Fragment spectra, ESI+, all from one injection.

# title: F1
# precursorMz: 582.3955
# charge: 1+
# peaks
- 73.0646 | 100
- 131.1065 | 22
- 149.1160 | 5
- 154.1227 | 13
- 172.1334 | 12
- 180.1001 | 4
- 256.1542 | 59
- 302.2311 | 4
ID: Small ions: 172.1334 C9H18NO2+, 154.1227 C9H16NO+, 131.1065 C7H15O2+, 73.0646 C4H9O+. RT 13.9 min.

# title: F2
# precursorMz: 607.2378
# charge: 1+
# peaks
- 59.0488 | 3
- 133.0280 | 6 [C8H5O2+]
- 149.0231 | 100 [C8H5O3+]
- 171.0440 | 5 [C11H7O2+]
- 175.0379 | 3
- 189.0542 | 31 [C11H9O3+]
- 193.0492 | 83 [C10H9O4+]
- 207.0637 | 4
- 227.0521 | 7 [C8H12NaO6+]
- 233.0805 | 8 [C13H13O4+]
- 251.0887 | 3
- 255.0858 | 27 [C12H15O6+]
- 281.1015 | 35 [C14H17O6+]
- 295.1172 | 47 [C15H19O6+]
- 309.1325 | 12 [C16H21O6+]
- 325.1269 | 5 [C16H21O7+]
- 341.0646 | 37
- 359.0755 | 14
- 385.0912 | 49
- 402.2090 | 10
- 429.1173 | 41
- 473.1438 | 20
ID: Ion formula probably C28H40NaO13+. This scan alone may not settle the call. Estimated probability 0.54. RT 14.1 min.

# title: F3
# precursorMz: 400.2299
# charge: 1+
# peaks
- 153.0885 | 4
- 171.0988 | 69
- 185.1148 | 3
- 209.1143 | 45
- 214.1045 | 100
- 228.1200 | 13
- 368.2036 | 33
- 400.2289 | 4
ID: Neutral losses: CH4O to 368.2036. Formula candidates: C18H35NNaO7+ (score 0.54, explains 100%). Top candidate: [M+Na]+ of C18H35NO7. Under C18H35NNaO7+: peaks explained: 368.2036 C17H31NNaO6+, 228.1200 C9H19NNaO4+, 214.1045 C8H17NNaO4+, 209.1143 C10H18NaO3+, 171.0988 C7H16NaO3+, 153.0885 C7H14NaO2+. RT 13.5 min.

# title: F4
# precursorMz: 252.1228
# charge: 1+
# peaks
- 146.1039 | 4
- 196.0601 | 63 [C9H10NO4+ (loss of C4H8)]
- 210.0758 | 15 [C10H12NO4+ (loss of C3H6)]
- 224.0915 | 100 [C11H14NO4+ (loss of C2H4)]
- 252.1217 | 55 [C13H18NO4+ (precursor)]
ID: Likely CCOC(=O)c1cc(C(=O)OCC)c(C)nc1C (C13H17NO4, [M+H]+). Likely class: Pyridines and derivatives. Estimated probability 0.72. RT 14.2 min.
Chance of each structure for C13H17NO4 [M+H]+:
  CCOC(=O)c1cc(C(=O)OCC)c(C)nc1C (0.72)
  diethyl 2-ethylpyridine-3,5-dicarboxylate, CCOC(=O)c1cnc(CC)c(C(=O)OCC)c1 (0.08)
  not listed (0.20)

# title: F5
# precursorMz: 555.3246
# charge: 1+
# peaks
- 171.0987 | 6 [C7H16NaO3+]
- 190.1199 | 6 [C10H17NNaO+]
- 214.1046 | 54 [C8H17NNaO4+]
- 364.2089 | 100 [C18H31NNaO5+ (loss of C8H17NO4)]
- 555.3245 | 24 [C26H48N2NaO9+ (precursor)]
ID: C26H48N2NaO9+; most likely C26H48N2O9 as [M+Na]+. No structure assigned. Estimated probability 0.85. RT 14.1 min.

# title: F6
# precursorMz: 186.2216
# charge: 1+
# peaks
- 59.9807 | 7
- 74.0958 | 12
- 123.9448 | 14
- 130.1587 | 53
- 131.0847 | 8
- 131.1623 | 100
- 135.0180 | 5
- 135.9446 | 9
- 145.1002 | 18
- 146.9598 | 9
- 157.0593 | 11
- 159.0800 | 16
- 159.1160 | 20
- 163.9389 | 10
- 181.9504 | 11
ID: Ion formula C12H28N+; adduct and structure open. Some main peaks are unassigned, so the spectrum may be mixed. RT 13.8 min.

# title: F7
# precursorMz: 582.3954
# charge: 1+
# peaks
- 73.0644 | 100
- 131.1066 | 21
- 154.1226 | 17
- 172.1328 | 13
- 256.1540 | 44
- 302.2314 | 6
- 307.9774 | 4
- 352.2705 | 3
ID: Small ions: 172.1328 C9H18NO2+, 154.1226 C9H16NO+, 131.1066 C7H15O2+, 73.0644 C4H9O+. RT 14.0 min.

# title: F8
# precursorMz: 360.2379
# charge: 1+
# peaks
- 73.0645 | 100 [C4H9O+]
- 131.1060 | 3
- 137.0957 | 6 [C9H13O+]
- 154.1228 | 12 [C9H16NO+]
- 186.1495 | 5
- 270.1698 | 21 [C14H24NO4+ (loss of C4H10O2)]
ID: C18H34NO6+; most likely C18H33NO6 as [M+H]+. No structure assigned. Likely class: Carboxylic acids and derivatives. Estimated probability 0.84. RT 13.6 min.

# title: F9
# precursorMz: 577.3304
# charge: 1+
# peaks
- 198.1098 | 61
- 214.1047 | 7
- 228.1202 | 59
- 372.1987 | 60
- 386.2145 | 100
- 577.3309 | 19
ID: Unassigned. RT 13.9 min.

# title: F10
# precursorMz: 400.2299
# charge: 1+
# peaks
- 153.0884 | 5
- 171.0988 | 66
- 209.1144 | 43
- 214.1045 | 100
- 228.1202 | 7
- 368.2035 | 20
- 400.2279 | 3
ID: Neutral losses: CH4O to 368.2035. Formula candidates: C18H35NNaO7+ (score 0.55, explains 97%). Top candidate: [M+Na]+ of C18H35NO7. Under C18H35NNaO7+: fragments: 368.2035 C17H31NNaO6+, 228.1202 C9H19NNaO4+, 214.1045 C8H17NNaO4+, 209.1144 C10H18NaO3+, 171.0988 C7H16NaO3+, 153.0884 C7H14NaO2+. RT 13.5 min.

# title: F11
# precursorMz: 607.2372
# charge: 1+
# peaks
- 133.0285 | 4 [C8H5O2+]
- 149.0231 | 100 [C8H5O3+]
- 171.0436 | 3
- 175.0384 | 3
- 189.0543 | 38 [C11H9O3+]
- 193.0493 | 87 [C10H9O4+]
- 227.0524 | 9 [C8H12NaO6+]
- 233.0808 | 10 [C13H13O4+]
- 251.0908 | 3
- 255.0860 | 33 [C12H15O6+]
- 281.1018 | 26 [C14H17O6+]
- 295.1172 | 65 [C15H19O6+]
- 309.1326 | 9 [C16H21O6+]
- 325.1255 | 3
- 341.0651 | 33
- 359.0763 | 13
- 385.0914 | 43
- 402.2090 | 11
- 429.1172 | 32
- 473.1438 | 15
ID: Ion formula probably C28H40NaO13+. This scan alone may not settle the call. Estimated probability 0.64. RT 14.1 min.

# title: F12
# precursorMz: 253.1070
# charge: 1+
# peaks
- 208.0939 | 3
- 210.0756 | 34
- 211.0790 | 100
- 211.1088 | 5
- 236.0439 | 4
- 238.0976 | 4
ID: Ion formula C13H17O5+; adduct and structure open. This scan alone may not settle the call. Some main peaks are unassigned, so the spectrum may be mixed. RT 13.9 min.

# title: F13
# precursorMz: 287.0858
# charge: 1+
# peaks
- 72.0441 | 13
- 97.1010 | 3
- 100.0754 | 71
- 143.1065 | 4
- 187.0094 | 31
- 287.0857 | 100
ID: Small ions: 100.0754 C5H10NO+, 72.0441 C3H6NO+. RT 13.8 min.

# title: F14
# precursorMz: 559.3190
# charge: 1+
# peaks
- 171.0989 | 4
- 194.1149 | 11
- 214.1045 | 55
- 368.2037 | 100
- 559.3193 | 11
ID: Formula candidates: C25H48N2NaO10+ (score 0.09, explains 96%). RT 14.1 min.

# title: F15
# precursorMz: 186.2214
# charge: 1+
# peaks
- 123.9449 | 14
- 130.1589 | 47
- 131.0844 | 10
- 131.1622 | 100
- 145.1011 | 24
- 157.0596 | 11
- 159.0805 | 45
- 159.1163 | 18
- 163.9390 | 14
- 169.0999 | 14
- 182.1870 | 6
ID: Ion formula C12H28N+; adduct and structure open. Some main peaks are unassigned, so the spectrum may be mixed. RT 14.0 min.

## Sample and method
MS platform: Q Exactive
Study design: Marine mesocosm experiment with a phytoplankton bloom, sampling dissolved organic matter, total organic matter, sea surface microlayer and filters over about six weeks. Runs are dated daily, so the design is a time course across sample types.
Run details: run type: blank
Data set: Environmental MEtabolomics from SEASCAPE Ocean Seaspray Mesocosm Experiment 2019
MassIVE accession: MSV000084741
